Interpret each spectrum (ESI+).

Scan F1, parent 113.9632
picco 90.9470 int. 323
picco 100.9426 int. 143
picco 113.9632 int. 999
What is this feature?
Reads as iron adduct ion (FeC2H4NO+). This scan alone may not settle the call. Eluted at 122 s.

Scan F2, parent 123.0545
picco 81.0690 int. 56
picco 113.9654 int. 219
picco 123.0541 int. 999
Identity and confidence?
Ion formula probably C6H7N2O+. This scan alone may not settle the call. Eluted at 126 s.

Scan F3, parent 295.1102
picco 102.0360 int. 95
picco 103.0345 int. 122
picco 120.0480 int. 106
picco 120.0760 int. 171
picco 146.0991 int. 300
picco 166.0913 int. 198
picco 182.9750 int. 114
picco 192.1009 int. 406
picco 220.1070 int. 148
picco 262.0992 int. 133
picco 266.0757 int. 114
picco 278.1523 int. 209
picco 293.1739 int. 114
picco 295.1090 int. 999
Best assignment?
Ion formula C14H19N2O3S+; adduct and structure open. This scan alone may not settle the call. Eluted at 137 s.

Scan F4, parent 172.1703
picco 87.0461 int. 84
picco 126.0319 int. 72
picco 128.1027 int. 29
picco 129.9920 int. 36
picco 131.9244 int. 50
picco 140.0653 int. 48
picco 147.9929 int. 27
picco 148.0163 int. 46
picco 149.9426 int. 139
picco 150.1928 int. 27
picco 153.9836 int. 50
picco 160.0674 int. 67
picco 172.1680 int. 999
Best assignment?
Ion formula probably C10H22NO+. This scan alone may not settle the call. Eluted at 181 s.

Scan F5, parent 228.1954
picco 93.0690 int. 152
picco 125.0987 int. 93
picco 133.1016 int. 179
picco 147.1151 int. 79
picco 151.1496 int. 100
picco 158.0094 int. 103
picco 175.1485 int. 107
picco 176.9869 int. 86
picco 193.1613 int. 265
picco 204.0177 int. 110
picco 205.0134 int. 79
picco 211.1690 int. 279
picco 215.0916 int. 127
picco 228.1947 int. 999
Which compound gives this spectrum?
Ion formula C13H26NO2+; adduct and structure open. Eluted at 179 s.

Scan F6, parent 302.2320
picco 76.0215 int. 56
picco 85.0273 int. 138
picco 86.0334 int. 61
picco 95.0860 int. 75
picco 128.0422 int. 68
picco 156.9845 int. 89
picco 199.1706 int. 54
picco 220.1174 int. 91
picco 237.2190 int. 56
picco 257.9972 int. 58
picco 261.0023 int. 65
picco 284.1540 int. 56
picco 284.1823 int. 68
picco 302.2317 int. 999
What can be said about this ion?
Ion formula probably C16H32NO4+. This scan alone may not settle the call. Eluted at 164 s.

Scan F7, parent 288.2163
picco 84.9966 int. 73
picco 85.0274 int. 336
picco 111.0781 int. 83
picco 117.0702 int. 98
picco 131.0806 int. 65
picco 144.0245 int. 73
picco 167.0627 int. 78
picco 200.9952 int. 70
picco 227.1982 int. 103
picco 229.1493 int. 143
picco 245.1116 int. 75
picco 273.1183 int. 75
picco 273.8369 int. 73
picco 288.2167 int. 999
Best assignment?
Ion formula C15H30NO4+; adduct and structure open. Eluted at 152 s.

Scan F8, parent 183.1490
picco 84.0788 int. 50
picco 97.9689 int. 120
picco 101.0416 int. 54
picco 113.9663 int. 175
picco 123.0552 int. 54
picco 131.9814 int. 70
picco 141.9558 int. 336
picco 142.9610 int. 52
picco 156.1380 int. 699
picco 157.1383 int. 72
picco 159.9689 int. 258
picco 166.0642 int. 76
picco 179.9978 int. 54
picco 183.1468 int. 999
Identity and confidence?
Neutral losses: HCN to 156.1380. Eluted at 152 s.

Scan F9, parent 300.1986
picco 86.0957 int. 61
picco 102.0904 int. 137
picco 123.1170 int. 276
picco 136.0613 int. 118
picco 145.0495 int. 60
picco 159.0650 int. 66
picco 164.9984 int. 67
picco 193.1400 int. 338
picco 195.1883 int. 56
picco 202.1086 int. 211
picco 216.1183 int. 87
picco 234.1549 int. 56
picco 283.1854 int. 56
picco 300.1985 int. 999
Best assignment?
Small ions: 123.1170 C9H15+, 86.0957 C5H12N+. Possible markers: 86.0957 (leucine or isoleucine immonium). Eluted at 118 s.

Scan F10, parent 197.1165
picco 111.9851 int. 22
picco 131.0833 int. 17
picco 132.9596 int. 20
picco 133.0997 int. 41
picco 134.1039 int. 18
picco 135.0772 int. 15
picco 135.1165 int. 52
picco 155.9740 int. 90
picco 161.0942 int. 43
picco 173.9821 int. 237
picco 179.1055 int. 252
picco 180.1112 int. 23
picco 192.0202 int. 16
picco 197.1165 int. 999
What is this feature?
Ion formula C11H17O3+; adduct and structure open. This scan alone may not settle the call. Eluted at 135 s.

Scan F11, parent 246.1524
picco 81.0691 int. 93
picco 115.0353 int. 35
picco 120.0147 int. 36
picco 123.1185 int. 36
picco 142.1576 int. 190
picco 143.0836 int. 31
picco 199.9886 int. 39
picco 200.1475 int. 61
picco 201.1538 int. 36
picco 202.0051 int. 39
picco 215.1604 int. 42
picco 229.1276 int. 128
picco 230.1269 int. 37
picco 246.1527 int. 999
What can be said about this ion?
Ion formula probably C12H24NO2S+. This scan alone may not settle the call. Eluted at 168 s.

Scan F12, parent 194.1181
picco 76.0399 int. 109 <C2H6NO2+>
picco 91.0529 int. 41
picco 93.0683 int. 54
picco 103.0529 int. 40
picco 107.9597 int. 55
picco 111.9840 int. 43
picco 117.0668 int. 32
picco 120.0803 int. 999 <C8H10N+ phenylalanine immonium>
picco 121.0817 int. 48
picco 131.0482 int. 34
picco 154.9887 int. 31
picco 163.0936 int. 74
picco 178.1164 int. 29
picco 194.1198 int. 418
Annotation?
[M+H]+ of C11H15NO2, probably Ethyl L-phenylalanate, CCOC(=O)C(N)Cc1ccccc1. Class: Carboxylic acids and derivatives. This scan alone may not settle the call. Eluted at 120 s.
Chance of each structure for C11H15NO2 [M+H]+: Ethyl L-phenylalanate, CCOC(=O)C(N)Cc1ccccc1 (71%); not listed (29%)

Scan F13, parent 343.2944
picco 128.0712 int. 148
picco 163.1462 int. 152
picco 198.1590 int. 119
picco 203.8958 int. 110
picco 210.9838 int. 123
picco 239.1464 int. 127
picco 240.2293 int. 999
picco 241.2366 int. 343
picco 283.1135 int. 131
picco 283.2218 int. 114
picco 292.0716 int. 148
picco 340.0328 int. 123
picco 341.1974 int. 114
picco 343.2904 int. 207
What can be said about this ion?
Ion formula probably C19H39N2O3+. Much of the strong signal is not assigned to this ion. Eluted at 184 s.

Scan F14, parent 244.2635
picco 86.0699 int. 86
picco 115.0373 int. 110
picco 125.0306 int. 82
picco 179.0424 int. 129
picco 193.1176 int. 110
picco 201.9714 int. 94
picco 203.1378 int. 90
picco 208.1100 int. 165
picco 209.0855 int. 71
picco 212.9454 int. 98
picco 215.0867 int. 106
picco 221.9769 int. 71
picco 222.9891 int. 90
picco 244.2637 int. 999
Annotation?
Ion formula probably C15H34NO+. This scan alone may not settle the call. Eluted at 189 s.

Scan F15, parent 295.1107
picco 85.0097 int. 209 <C4H5S+>
picco 102.0371 int. 410 <C4H8NS+>
picco 120.0792 int. 204
picco 146.0959 int. 118 <C10H12N+>
picco 166.0863 int. 245 <C9H12NO2+>
picco 192.1019 int. 118 <C11H14NO2+>
picco 199.0862 int. 91 <C12H11N2O+ (C2H8O2S lost)>
picco 206.0632 int. 132 <C11H12NOS+ (C3H7NO2 lost)>
picco 227.0563 int. 105
picco 249.1037 int. 212 <C13H17N2OS+ (CH2O2 lost)>
picco 273.0078 int. 132
picco 277.0946 int. 107
picco 279.0901 int. 96 <C14H17NO3S+•>
picco 295.1106 int. 999 <precursor>
Best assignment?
Likely formula C14H18N2O3S ([M+H]+, ion C14H19N2O3S+). Eluted at 142 s.

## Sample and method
MS platform: maXis
Run type: pooled QC
Study: CalTech murine model autism study
